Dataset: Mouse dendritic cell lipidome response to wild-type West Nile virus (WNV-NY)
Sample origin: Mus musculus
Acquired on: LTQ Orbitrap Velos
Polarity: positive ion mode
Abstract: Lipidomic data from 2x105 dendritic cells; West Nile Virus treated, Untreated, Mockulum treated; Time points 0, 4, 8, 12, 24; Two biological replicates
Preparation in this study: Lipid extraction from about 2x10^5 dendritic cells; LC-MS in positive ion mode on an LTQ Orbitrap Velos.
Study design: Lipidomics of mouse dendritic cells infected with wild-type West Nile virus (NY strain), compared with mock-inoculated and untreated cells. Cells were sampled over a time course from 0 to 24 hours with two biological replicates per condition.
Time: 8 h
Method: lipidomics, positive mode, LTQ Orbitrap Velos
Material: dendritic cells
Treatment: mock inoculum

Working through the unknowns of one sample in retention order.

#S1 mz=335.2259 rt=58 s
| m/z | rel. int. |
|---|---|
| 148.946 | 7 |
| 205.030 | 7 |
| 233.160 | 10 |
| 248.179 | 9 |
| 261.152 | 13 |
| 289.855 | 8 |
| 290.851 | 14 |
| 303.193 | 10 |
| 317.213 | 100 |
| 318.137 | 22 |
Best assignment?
Ion formula probably C20H31O4+.
Peaks:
261.152 C16H21O3+ loss of C4H10O
317.213 C20H29O3+ loss of H2O

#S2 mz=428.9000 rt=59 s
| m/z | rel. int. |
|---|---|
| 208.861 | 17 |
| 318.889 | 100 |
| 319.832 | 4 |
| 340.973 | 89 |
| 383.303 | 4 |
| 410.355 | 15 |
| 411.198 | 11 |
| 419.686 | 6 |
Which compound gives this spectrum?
Likely siloxane background ion. This scan alone may not settle the call.

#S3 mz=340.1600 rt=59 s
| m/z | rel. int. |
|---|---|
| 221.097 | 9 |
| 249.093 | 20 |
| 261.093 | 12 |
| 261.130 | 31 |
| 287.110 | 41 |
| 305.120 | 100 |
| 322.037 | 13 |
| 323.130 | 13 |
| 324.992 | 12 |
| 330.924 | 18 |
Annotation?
Ion formula probably C20H22NO4+.
Peaks:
221.097 C16H13O+ loss of C4H9NO3
249.093 C17H13O2+ loss of C3H9NO2
261.093 C18H13O2+ loss of C2H9NO2
261.130 C19H17O+ loss of CH5NO3
287.110 C20H15O2+ loss of 2 H2O + NH3
305.120 C20H17O3+ loss of H2O + NH3
323.130 C20H19O4+ loss of NH3

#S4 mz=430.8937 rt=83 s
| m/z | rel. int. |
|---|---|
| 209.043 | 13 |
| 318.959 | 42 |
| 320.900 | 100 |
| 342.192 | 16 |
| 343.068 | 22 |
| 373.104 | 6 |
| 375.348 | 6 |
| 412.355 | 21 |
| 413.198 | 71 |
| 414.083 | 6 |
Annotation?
Likely inorganic or metal-containing ion. This scan alone may not settle the call.

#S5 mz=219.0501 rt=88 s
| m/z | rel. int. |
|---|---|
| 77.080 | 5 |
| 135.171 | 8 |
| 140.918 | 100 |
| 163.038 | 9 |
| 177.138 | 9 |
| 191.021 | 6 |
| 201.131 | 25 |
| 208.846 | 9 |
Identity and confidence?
Composition C12H11O2S+; not identified further. This scan alone may not settle the call. Much of the strong signal is not assigned to this ion.

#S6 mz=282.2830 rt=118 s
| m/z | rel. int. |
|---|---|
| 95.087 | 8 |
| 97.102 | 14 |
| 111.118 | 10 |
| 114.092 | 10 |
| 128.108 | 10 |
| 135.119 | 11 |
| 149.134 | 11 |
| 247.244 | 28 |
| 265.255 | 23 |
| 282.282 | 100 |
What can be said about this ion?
Tentatively the lipid FA 18:1 amide (C18H35NO, [M+H]+).
Peaks:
95.087 C7H11+ loss of C11H25NO
97.102 C7H13+ loss of C11H23NO
111.118 C8H15+ loss of C10H21NO
114.092 C6H12NO+ loss of C12H24
128.108 C7H14NO+ loss of C11H22
135.119 C10H15+ loss of C8H21NO
149.134 C11H17+ loss of C7H19NO
247.244 C18H31+ loss of H2O + NH3
265.255 C18H33O+ loss of NH3
282.282 C18H36NO+ (precursor)

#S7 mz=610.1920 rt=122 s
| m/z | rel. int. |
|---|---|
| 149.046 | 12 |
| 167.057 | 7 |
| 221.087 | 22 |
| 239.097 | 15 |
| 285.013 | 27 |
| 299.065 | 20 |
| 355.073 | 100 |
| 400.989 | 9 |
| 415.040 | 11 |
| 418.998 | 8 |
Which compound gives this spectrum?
Likely siloxane background ion.

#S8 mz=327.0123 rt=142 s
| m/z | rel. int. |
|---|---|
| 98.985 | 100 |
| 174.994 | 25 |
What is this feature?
Ion formula probably C9H19Cl3O4P+.

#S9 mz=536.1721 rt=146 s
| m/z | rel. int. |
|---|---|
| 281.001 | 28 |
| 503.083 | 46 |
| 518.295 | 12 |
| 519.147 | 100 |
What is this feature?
Likely siloxane background ion. This scan alone may not settle the call.

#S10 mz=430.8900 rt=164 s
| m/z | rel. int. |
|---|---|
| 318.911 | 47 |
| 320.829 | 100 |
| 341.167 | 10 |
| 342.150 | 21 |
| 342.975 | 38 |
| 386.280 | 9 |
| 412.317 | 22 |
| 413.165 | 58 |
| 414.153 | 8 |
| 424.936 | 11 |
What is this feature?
Likely inorganic or metal-containing ion. This scan alone may not settle the call.

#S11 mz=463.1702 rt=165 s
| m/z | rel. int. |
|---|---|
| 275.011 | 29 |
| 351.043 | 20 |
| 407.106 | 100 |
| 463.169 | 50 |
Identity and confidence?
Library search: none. Ranked ion formulas (unconfirmed): C17H27N4O11+ 0.14. Mass differences fit C4H8 to 407.106.

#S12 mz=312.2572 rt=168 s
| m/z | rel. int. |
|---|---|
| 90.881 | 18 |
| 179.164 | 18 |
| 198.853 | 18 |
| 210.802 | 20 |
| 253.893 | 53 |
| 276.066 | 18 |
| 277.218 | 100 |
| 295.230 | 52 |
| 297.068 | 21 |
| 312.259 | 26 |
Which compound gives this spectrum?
Ion formula probably C18H34NO3+.

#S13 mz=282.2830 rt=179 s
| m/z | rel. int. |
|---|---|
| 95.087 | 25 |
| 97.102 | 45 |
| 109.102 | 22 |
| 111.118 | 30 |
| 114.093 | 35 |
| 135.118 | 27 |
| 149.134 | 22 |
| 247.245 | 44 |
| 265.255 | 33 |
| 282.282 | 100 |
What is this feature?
Tentatively the lipid FA 18:1 amide (C18H35NO, [M+H]+).
Peaks:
95.087 C7H11+ loss of C11H25NO
97.102 C7H13+ loss of C11H23NO
109.102 C8H13+ loss of C10H23NO
111.118 C8H15+ loss of C10H21NO
114.093 C6H12NO+ loss of C12H24
135.118 C10H15+ loss of C8H21NO
149.134 C11H17+ loss of C7H19NO
247.245 C18H31+ loss of H2O + NH3
265.255 C18H33O+ loss of NH3
282.282 C18H36NO+ (precursor)

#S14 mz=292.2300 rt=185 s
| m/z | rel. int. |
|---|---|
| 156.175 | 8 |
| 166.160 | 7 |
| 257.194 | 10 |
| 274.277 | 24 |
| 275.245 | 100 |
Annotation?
Composition C18H30NO2+; not identified further. This scan alone may not settle the call. Much of the strong signal is not assigned to this ion.

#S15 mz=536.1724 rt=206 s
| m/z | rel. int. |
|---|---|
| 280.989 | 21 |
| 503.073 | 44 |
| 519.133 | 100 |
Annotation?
Likely siloxane background ion. This scan alone may not settle the call.

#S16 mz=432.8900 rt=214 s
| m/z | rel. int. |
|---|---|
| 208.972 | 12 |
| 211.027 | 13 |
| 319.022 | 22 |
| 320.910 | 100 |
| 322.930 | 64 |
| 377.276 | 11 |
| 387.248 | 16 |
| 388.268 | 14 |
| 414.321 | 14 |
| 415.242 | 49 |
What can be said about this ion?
Likely inorganic or metal-containing ion. This scan alone may not settle the call.

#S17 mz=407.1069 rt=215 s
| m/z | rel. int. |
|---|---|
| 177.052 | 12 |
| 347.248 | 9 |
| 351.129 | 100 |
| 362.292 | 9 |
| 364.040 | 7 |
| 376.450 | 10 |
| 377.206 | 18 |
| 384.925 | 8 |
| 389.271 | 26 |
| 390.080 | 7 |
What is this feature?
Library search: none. Ranked ion formulas (unconfirmed): C11H24N2O12P+ 0.14.

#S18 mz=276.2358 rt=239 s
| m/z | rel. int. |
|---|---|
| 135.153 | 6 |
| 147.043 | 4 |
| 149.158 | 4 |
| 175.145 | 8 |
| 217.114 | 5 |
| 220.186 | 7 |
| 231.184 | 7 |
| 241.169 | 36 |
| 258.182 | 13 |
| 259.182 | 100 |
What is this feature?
Composition C18H30NO+; not identified further. This scan alone may not settle the call. Much of the strong signal is not assigned to this ion.

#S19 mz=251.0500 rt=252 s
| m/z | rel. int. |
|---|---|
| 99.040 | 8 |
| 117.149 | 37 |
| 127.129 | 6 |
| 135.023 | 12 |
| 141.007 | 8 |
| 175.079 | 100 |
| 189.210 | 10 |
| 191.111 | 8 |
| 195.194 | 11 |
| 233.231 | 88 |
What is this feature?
Likely inorganic or metal-containing ion. This scan alone may not settle the call.

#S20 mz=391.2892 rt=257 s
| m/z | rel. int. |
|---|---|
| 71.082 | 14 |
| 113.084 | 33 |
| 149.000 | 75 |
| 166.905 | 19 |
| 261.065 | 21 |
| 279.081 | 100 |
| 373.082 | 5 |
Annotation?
Ion formula probably C24H39O4+. This ion alone may not settle the call. Much of the strong signal is not assigned to this ion.

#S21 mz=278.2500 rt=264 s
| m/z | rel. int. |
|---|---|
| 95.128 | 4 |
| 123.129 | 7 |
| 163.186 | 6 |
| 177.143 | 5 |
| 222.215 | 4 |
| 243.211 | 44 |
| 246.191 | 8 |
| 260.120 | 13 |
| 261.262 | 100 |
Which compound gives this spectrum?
Composition C18H32NO+; not identified further. This scan alone may not settle the call. Much of the strong signal is not assigned to this ion.

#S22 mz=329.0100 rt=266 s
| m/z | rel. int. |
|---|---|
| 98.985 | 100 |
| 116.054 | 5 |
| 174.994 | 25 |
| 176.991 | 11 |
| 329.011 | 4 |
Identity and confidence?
Ion formula probably C9H19Cl3O4P+. The selected precursor is its M+2 isotope peak.

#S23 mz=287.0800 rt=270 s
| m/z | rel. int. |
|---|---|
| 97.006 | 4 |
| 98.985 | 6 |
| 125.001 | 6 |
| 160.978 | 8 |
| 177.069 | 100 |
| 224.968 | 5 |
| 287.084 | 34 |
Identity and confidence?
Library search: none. Ranked ion formulas (unconfirmed): C11H16N2O5P+ 0.10.

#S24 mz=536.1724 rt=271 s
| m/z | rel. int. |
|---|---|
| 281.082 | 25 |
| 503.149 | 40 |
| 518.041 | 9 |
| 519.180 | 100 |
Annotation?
Likely siloxane background ion. This scan alone may not settle the call.

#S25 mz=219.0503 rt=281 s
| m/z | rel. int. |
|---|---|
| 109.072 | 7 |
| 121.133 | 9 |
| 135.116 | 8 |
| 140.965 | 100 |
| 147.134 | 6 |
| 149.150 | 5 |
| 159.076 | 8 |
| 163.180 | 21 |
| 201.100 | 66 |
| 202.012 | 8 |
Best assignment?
Composition C12H11O2S+; not identified further. This scan alone may not settle the call. Much of the strong signal is not assigned to this ion.

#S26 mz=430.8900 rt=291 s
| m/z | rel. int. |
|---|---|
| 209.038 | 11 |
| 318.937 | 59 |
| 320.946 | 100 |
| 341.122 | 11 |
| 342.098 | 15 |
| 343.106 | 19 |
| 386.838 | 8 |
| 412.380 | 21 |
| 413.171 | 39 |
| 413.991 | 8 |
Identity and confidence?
Likely inorganic or metal-containing ion. This scan alone may not settle the call.

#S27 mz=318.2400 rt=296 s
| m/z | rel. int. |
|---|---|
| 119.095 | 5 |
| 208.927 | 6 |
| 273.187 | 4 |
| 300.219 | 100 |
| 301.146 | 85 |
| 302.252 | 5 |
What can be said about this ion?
Ion formula probably C18H33NNaO2+. This ion alone may not settle the call. Much of the strong signal is not assigned to this ion.

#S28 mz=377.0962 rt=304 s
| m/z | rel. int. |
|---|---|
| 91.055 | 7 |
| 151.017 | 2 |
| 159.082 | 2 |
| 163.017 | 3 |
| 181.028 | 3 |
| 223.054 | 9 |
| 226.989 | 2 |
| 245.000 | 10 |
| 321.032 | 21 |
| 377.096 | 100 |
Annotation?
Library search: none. Formula: undetermined. Mass differences fit C4H8 to 321.032. Low-mass fragments fit 91.055 C7H7+.

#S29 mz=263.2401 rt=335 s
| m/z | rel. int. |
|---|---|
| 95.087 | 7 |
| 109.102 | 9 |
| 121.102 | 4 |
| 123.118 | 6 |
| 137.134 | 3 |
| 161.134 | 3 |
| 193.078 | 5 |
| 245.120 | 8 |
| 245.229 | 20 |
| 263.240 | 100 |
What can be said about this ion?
Ion C18H31O+, likely [M+H-H2O]+ of C18H32O2; structure open. Class: Fatty Acyls.
Peaks:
95.087 C7H11+ loss of C11H20O
109.102 C8H13+ loss of C10H18O
121.102 C9H13+ loss of C9H18O
123.118 C9H15+ loss of C9H16O
137.134 C10H17+ loss of C8H14O
161.134 C12H17+ loss of C6H14O
245.229 C18H29+ loss of H2O
263.240 C18H31O+ (precursor)

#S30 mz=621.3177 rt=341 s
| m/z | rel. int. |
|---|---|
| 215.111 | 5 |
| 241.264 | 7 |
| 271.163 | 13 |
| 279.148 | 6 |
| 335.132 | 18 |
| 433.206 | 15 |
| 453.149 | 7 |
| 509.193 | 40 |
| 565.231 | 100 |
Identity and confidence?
Composition C33H51O7P2+; not identified further. This scan alone may not settle the call.

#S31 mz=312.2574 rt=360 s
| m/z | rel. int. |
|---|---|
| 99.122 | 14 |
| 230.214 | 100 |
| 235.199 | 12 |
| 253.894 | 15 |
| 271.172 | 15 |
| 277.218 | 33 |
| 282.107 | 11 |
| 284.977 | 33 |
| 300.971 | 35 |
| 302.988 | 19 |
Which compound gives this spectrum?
Composition C18H34NO3+; not identified further. This scan alone may not settle the call.

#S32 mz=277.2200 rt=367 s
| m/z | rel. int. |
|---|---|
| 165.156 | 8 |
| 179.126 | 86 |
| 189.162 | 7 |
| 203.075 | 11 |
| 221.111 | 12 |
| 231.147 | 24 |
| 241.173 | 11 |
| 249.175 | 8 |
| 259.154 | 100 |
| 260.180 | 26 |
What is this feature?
Ion formula probably C18H29O2+. This scan alone may not settle the call. Much of the strong signal is not assigned to this ion.

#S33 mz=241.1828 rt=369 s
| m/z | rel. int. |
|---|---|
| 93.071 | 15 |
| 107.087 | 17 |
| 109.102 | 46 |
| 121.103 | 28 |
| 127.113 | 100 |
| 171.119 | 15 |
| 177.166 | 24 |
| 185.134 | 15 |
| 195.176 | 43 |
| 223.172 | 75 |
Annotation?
Ion C14H25O3+, likely [M+H]+ of C14H24O3; structure open.
Peaks:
93.071 C7H9+ loss of C7H16O3
107.087 C8H11+ loss of C6H14O3
109.102 C8H13+ loss of C6H12O3
121.103 C9H13+ loss of C5H12O3
127.113 C8H15O+ loss of C6H10O2
171.119 C13H15+ loss of CH10O3
177.166 C13H21+ loss of CH2O2 + H2O
195.176 C13H23O+ loss of CH2O2
223.172 C14H23O2+ loss of H2O

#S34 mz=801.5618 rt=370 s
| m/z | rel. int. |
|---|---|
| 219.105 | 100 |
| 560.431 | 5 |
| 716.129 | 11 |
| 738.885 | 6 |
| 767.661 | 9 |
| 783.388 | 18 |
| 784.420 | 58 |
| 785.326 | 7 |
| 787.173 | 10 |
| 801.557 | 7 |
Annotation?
[M+NH4]+ of C48H69N3O6; a weak lead is Irganox 3114, CC(C)(C)c1cc(Cn2c(=O)n(Cc3cc(C(C)(C)C)c(O)c(C(C)(C)C)c3)c(=O)n(Cc3cc(C(C)(C)C)c(O)c(C(C)(C)C)c3)c2=O)cc(C(C)(C)C)c1O or something close to it. This scan alone may not settle the call.
Ranked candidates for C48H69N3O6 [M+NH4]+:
Irganox 3114, CC(C)(C)c1cc(Cn2c(=O)n(Cc3cc(C(C)(C)C)c(O)c(C(C)(C)C)c3)c(=O)n(Cc3cc(C(C)(C)C)c(O)c(C(C)(C)C)c3)c2=O)cc(C(C)(C)C)c1O 33%
none of these 67%
Peaks:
219.105 C13H15O3+
801.557 C48H73N4O6+ (precursor)
